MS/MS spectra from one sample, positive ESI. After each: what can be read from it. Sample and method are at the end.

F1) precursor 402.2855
303.2316   536 C20H31O2+
275.2001   1000 C18H27O2+
147.1172   360 C11H15+
145.1015   326 C11H13+
133.1013   469 C10H13+
119.0858   453 C9H11+
109.1013   352 C8H13+
107.0857   591 C8H11+
105.0700   516 C8H9+
95.0857   547 C7H11+
93.0700   569 C7H9+
91.0544   363 C7H7+
81.0701   510 C6H9+
79.0546   384 C6H7+
Call: Tentatively the lipid MG 18:3;O2 (C21H36O6, [M+NH4]+). Elutes at 11.4 min.

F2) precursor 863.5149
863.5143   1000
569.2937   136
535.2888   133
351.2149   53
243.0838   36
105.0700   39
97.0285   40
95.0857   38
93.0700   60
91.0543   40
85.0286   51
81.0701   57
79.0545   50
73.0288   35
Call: By mass alone: 105.0700 C8H9+, 97.0285 C5H5O2+, 95.0857 C7H11+, 93.0700 C7H9+, 91.0543 C7H7+, 85.0286 C4H5O2+, 81.0701 C6H9+, 79.0545 C6H7+, 73.0288 C3H5O2+. Often a marker: 91.0543 (benzyl or tropylium); isomers are possible. No formula scored well. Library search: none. Elutes at 11.4 min.

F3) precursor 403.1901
403.1903   306 C18H31N2O6S+ precursor
385.1798   1000 C18H29N2O5S+
339.1918   216 C17H27N2O5+
311.1419   236 C15H23N2O3S+
300.1591   104 C18H22NO3+
293.1503   123 C15H21N2O4+
282.1523   187 C15H24NO2S+
254.1752   254 C14H24NO3+
254.1211   290 C13H20NO2S+
236.1105   178 C13H18NOS+
208.1335   336 C12H18NO2+
178.1230   190 C11H16NO+
126.0374   195 C6H8NS+
116.0166   192 C4H6NOS+
Call: C18H31N2O6S+; most likely C18H30N2O6S as [M+H]+. No structure assigned. Elutes at 11.5 min.

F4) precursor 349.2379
349.2381   439 C21H33O4+ precursor
275.2006   531 C18H27O2+
219.1748   958 C15H23O+
149.0964   569 C10H13O+
133.1014   459 C10H13+
131.0857   413 C10H11+
119.0857   532 C9H11+
107.0856   726 C8H11+
105.0700   622 C8H9+
95.0856   410 C7H11+
93.0700   845 C7H9+
91.0544   645 C7H7+
81.0701   633 C6H9+
79.0545   1000 C6H7+
Call: Tentatively the lipid MG 18:4;O (C21H34O5, [M+H-H2O]+). Elutes at 11.5 min.

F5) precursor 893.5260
893.5247   1000 C46H78NaO15+ precursor
583.3096   133
551.2832   133
365.2304   51 C19H34NaO5+
243.0838   32 C9H16NaO6+
107.0856   38 C8H11+
97.0286   44 C5H5O2+
95.0857   30 C7H11+
93.0700   54 C7H9+
91.0544   37 C7H7+
85.0287   51 C4H5O2+
81.0701   66 C6H9+
79.0546   54 C6H7+
73.0288   31 C3H5O2+
Call: C46H78NaO15+; most likely C46H78O15 as [M+Na]+. No structure assigned. Elutes at 11.5 min.

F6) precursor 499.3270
337.2742   447 C21H37O3+
127.0392   713 C6H7O3+
109.1014   427 C8H13+
109.0286   539 C6H5O2+
107.0857   287 C8H11+
103.0391   583 C4H7O3+
99.0443   378 C5H7O2+
97.0285   422 C5H5O2+
95.0857   828 C7H11+
93.0700   333 C7H9+
85.0286   479 C4H5O2+
81.0701   1000 C6H9+
81.0338   940 C5H5O+
79.0545   293 C6H7+
Call: Best ion formula, uncertain: C27H47O8+. Elutes at 11.5 min.

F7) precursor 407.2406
407.2412   1000 C21H36NaO6+ precursor
389.2707   91
371.2589   122
361.2359   620 C20H34NaO4+
232.0711   203
131.0858   85 C10H11+
119.0858   83 C9H11+
107.0857   94 C8H11+
105.0702   113 C8H9+
95.0856   139 C7H11+
93.0701   141 C7H9+
91.0544   90 C7H7+
81.0703   178 C6H9+
79.0545   84 C6H7+
Call: C21H36NaO6+; most likely C21H36O6 as [M+Na]+. No structure assigned. Elutes at 11.5 min.

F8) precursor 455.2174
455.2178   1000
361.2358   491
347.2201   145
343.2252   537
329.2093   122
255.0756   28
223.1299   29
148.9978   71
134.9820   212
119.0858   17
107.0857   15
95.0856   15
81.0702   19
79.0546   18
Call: Tentative formulas, best first: C21H37NaO7P+ 0.48. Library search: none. Elutes at 11.6 min.

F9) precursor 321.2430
275.2007   1000 C18H27O2+
149.0964   315 C10H13O+
145.1014   299 C11H13+
133.1014   313 C10H13+
121.1014   396 C9H13+
119.0858   393 C9H11+
107.0857   577 C8H11+
105.0701   419 C8H9+
97.0650   403 C6H9O+
95.0857   358 C7H11+
93.0701   444 C7H9+
91.0544   326 C7H7+
81.0701   468 C6H9+
79.0545   453 C6H7+
Call: Tentatively the lipid FA 18:4;O ethyl ester (C20H32O3, [M+H]+). Elutes at 11.6 min.

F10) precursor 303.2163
239.1613   152
193.1227   680
175.1122   396
165.1278   303 C11H17O+
159.1172   219 C12H15+
157.1016   251 C12H13+
147.1171   1000 C11H15+
133.1014   384 C10H13+
131.0858   166 C10H11+
119.0858   493 C9H11+
105.0701   495 C8H9+
95.0857   154 C7H11+
91.0544   329 C7H7+
81.0702   330 C6H9+
Call: Best ion formula, uncertain: C16H31O5+. This ion alone may not settle the call. Elutes at 11.6 min.

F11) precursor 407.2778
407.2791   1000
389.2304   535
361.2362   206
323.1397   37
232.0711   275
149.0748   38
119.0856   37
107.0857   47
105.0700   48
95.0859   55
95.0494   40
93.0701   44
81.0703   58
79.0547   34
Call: The ion is C24H39O5+. A better scan would help confirm this. Elutes at 11.6 min.

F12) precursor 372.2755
331.1884   999
159.1173   357 C12H15+
133.1015   358 C10H13+
131.0857   365 C10H11+
115.0756   386 C6H11O2+
109.0651   425 C7H9O+
107.0858   352 C8H11+
97.0650   1000 C6H9O+
95.0857   364 C7H11+
95.0493   405 C6H7O+
93.0701   644 C7H9+
91.0545   420 C7H7+
81.0702   787 C6H9+
79.0546   566 C6H7+
Call: Best ion formula, uncertain: C20H38NO5+. A better scan would help confirm this. Elutes at 11.6 min.

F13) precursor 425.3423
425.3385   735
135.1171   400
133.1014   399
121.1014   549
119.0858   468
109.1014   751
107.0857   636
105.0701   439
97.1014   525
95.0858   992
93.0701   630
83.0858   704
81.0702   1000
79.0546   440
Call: Tentative formulas, best first: C29H45O2+ 0.89. Assuming C29H45O2+: fragment formulas: 135.1171 C10H15+, 133.1014 C10H13+, 121.1014 C9H13+, 119.0858 C9H11+, 109.1014 C8H13+, 107.0857 C8H11+, 105.0701 C8H9+, 97.1014 C7H13+, 95.0858 C7H11+, 93.0701 C7H9+, 83.0858 C6H11+, 81.0702 C6H9+, 79.0546 C6H7+. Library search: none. Elutes at 11.6 min.

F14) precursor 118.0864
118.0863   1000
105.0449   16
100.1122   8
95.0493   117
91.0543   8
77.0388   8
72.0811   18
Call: Best ion formula, uncertain: C5H12NO2+. The call may need more than this one scan. Elutes at 11.7 min.

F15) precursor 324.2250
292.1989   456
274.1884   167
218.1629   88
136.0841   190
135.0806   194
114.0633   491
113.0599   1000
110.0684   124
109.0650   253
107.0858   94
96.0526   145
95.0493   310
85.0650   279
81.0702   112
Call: Best ion formula, uncertain: C19H31O4+. What was isolated is the M+1 isotope of that ion. Elutes at 11.7 min.

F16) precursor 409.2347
221.1541   1000 C14H21O2+
165.0911   594 C10H13O2+
157.1017   399 C12H13+
147.1170   358 C11H15+
145.1014   588 C11H13+
133.1016   444 C10H13+
121.0650   357 C8H9O+
119.0858   736 C9H11+
107.0857   434 C8H11+
105.0701   953 C8H9+
95.0858   512 C7H11+
95.0493   607 C6H7O+
93.0700   653 C7H9+
81.0702   566 C6H9+
Call: Best ion formula, uncertain: C24H34NaO4+. This ion alone may not settle the call. Elutes at 11.7 min.

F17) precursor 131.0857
131.0857   1000 C10H11+ precursor
129.0701   73
116.9724   15
116.0623   79 C9H8+•
115.9643   46
115.0546   19 C9H7+
113.9639   21
103.0544   43 C8H7+
97.0097   110
91.0544   371 C7H7+
88.0044   142
87.0043   43
86.0602   10
Call: Best ion formula, uncertain: C10H11+. Elutes at 11.8 min.

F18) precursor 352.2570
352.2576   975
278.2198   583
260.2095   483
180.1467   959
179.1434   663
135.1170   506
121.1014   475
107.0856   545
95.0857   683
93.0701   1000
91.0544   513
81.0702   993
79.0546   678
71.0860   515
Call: The ion is C21H35O4+. What was isolated is the M+1 isotope of that ion. Elutes at 11.8 min.

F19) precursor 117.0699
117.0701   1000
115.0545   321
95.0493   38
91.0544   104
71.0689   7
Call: The ion is C9H9+. Elutes at 11.8 min.

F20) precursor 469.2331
469.2333   1000 C22H39NaO7P+ precursor
361.2357   578 C20H34NaO4+
343.2251   620
269.0913   44 C11H19NaO4P+
223.1302   32 C11H20NaO3+
148.9977   277 C2H7NaO4P+
Call: Best ion formula, uncertain: C22H39NaO7P+. This ion alone may not settle the call. Elutes at 11.8 min.

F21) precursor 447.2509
275.2007   551 C18H27O2+
147.1172   351 C11H15+
145.1014   365 C11H13+
133.1014   463 C10H13+
131.0857   362 C10H11+
119.0857   467 C9H11+
107.0857   687 C8H11+
105.0701   711 C8H9+
98.9843   1000 H4O4P+
97.1013   323 C7H13+
93.0701   490 C7H9+
91.0544   497 C7H7+
81.0701   406 C6H9+
79.0545   473 C6H7+
Call: Best ion formula, uncertain: C22H40O7P+. A better scan would help confirm this. Elutes at 11.8 min.

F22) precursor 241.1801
195.1383   359 C12H19O2+
159.1172   398 C12H15+
149.1328   526 C11H17+
135.1171   317 C10H15+
133.1014   271
131.0857   211 C10H11+
121.1013   187 C9H13+
107.0857   366 C8H11+
95.0857   327 C7H11+
93.0701   714 C7H9+
91.0544   261 C7H7+
83.0858   185 C6H11+
81.0702   1000 C6H9+
79.0545   339 C6H7+
Call: Tentatively the lipid FA 12:2;O ethyl ester (C14H24O3, [M+H]+). Elutes at 11.8 min.

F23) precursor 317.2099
317.2101   1000 C20H29O3+ precursor
299.1984   264
271.1699   119 C18H23O2+
161.0966   113 C11H13O+
159.0809   95 C11H11O+
147.0807   156 C10H11O+
145.0651   77 C10H9O+
133.0652   88 C9H9O+
119.0858   101 C9H11+
117.0700   76 C9H9+
107.0494   115 C7H7O+
105.0700   138 C8H9+
91.0544   133 C7H7+
81.0701   91 C6H9+
Call: Best ion formula, uncertain: C20H29O3+. Elutes at 11.9 min.

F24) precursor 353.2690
289.1799   868
261.2216   640 C18H29O+
177.1278   263 C12H17O+
159.1171   321 C12H15+
149.1327   309 C11H17+
135.1170   374 C10H15+
121.1014   298 C9H13+
109.1015   333 C8H13+
107.0857   432 C8H11+
107.0494   263 C7H7O+
95.0857   665 C7H11+
93.0701   660 C7H9+
81.0702   1000 C6H9+
79.0545   439 C6H7+
Call: C21H37O4+; most likely C21H36O4 as [M+H]+. No structure assigned. A better scan would help confirm this. Elutes at 11.9 min.

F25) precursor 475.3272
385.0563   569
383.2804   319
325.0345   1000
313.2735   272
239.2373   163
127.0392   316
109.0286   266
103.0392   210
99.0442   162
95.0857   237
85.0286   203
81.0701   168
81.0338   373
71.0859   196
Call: Losses from the precursor: C6H10O5 to 313.2735. By mass alone: 127.0392 C6H7O3+, 109.0286 C6H5O2+, 103.0392 C4H7O3+, 99.0442 C5H7O2+, 95.0857 C7H11+, 85.0286 C4H5O2+, 81.0701 C6H9+, 81.0338 C5H5O+, 71.0859 C5H11+. No formula scored well. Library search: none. Elutes at 11.9 min.

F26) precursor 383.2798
383.2808   540 C22H39O5+ precursor
239.2373   310 C16H31O+
127.0393   908 C6H7O3+
109.1014   503 C8H13+
109.0286   506 C6H5O2+
99.0442   286 C5H7O2+
97.1014   250 C7H13+
97.0286   594 C5H5O2+
95.0857   775 C7H11+
85.1014   388 C6H13+
83.0858   352 C6H11+
81.0702   523 C6H9+
81.0338   1000 C5H5O+
71.0860   547 C5H11+
Call: Best ion formula, uncertain: C22H39O5+. Elutes at 11.9 min.

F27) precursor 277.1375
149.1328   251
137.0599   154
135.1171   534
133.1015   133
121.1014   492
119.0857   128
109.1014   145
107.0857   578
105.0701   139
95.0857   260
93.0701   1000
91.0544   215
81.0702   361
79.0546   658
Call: By mass alone: 149.1328 C11H17+, 135.1171 C10H15+, 133.1015 C10H13+, 121.1014 C9H13+, 119.0857 C9H11+, 109.1014 C8H13+, 107.0857 C8H11+, 105.0701 C8H9+, 95.0857 C7H11+, 93.0701 C7H9+, 91.0544 C7H7+, 81.0702 C6H9+, 79.0546 C6H7+. Often a marker: 91.0544 (benzyl or tropylium); isomers are possible. No formula scored well. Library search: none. Elutes at 12.0 min.

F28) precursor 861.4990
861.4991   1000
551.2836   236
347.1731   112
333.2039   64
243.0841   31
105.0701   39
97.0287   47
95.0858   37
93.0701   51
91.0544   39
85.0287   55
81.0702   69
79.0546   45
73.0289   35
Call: By mass alone: 105.0701 C8H9+, 97.0287 C5H5O2+, 95.0858 C7H11+, 93.0701 C7H9+, 91.0544 C7H7+, 85.0287 C4H5O2+, 81.0702 C6H9+, 79.0546 C6H7+, 73.0289 C3H5O2+. Often a marker: 91.0544 (benzyl or tropylium); isomers are possible. No formula scored well. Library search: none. Elutes at 12.0 min.

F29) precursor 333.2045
289.1799   917
163.0758   330 C10H11O2+
135.1170   344 C10H15+
133.1014   363 C10H13+
121.1014   437 C9H13+
119.0859   393 C9H11+
109.1014   475 C8H13+
107.0857   587 C8H11+
105.0701   385 C8H9+
95.0857   885 C7H11+
93.0701   723 C7H9+
91.0544   399 C7H7+
81.0702   1000 C6H9+
79.0545   507 C6H7+
Call: Best ion formula, uncertain: C18H30NaO4+. Elutes at 12.0 min.

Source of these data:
Organism listed for the study: Solanum lycopersicum
Instrument: Q Exactive
Extract: methanol-water (1:1)
Method: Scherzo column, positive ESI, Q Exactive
Material: soil
Study: Tomato Endophyte Positive Mode
Accession: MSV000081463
